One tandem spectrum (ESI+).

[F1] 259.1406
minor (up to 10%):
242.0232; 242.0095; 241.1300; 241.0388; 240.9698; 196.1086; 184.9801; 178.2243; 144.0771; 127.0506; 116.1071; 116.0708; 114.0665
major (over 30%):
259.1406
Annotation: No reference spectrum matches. No confident formula. Mass differences fit H2O to 241.1300. Fragments with one fitting formula: 144.0771 C5H10N3O2+, 127.0506 C5H7N2O2+, 116.1071 C6H14NO+, 116.0708 C5H10NO2+, 114.0665 C4H8N3O+. CE 10.

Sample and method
Study organism: Homo sapiens
Dataset: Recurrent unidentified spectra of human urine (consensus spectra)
